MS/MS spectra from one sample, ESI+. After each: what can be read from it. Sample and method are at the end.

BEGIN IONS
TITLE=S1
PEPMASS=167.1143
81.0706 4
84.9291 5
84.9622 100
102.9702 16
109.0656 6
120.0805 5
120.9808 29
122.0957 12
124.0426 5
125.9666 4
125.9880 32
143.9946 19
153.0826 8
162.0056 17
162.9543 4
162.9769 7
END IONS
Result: Unknown. RT = 55 s

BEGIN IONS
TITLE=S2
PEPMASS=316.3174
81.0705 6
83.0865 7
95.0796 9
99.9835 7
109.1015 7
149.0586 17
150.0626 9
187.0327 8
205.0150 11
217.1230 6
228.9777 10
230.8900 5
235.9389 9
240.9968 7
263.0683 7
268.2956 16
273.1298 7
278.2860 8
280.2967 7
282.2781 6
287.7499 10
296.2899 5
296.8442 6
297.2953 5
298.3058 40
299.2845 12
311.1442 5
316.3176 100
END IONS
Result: Losses from the precursor: H2O to 298.3058, 2 H2O to 280.2967. By mass alone: 109.1015 C8H13+, 83.0865 C6H11+, 81.0705 C6H9+. RT = 347 s

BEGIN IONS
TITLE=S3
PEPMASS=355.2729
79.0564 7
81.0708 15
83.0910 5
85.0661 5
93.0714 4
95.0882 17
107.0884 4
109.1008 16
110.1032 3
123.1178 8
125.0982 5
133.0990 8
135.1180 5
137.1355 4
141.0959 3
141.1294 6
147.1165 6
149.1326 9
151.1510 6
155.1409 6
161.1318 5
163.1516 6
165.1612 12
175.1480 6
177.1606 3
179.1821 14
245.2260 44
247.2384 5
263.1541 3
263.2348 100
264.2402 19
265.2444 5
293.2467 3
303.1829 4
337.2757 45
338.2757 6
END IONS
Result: By mass alone: 149.1326 C11H17+, 147.1165 C11H15+, 135.1180 C10H15+, 123.1178 C9H15+, 109.1008 C8H13+, 81.0708 C6H9+. RT = 405 s

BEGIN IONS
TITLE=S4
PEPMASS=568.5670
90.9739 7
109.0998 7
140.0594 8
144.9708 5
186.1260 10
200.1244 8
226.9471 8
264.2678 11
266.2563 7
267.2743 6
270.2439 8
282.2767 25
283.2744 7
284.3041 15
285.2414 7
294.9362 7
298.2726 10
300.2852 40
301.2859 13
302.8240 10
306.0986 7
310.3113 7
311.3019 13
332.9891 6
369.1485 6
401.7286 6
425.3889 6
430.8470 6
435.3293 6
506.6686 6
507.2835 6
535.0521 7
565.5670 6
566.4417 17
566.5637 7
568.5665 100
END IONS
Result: Tentative composition C36H74NO3+. This scan alone may not settle the call. RT = 513 s

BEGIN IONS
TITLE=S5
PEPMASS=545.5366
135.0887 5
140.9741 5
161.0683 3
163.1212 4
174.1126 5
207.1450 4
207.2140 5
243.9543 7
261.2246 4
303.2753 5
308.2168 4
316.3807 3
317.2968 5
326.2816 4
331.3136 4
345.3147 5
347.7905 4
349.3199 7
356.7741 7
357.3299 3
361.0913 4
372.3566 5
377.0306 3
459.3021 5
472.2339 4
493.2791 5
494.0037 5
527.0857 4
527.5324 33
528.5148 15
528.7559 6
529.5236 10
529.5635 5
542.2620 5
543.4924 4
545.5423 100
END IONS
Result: Ranked ion formulas (unconfirmed): C36H69N2O+, score 0.11. RT = 556 s

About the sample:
Species: Homo sapiens
Instrument: impact
Preparation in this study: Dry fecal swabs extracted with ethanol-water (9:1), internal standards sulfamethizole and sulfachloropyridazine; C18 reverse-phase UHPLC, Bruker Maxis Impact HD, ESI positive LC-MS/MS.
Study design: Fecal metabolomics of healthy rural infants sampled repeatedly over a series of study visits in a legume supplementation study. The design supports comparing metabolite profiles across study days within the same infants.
Time: day 24
Method: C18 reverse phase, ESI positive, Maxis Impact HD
Clinical group: healthy
Extract: ethanol-water (9:1)
Material: feces
Project: Malawi Legume Study
Tags: Stool, metabolomics
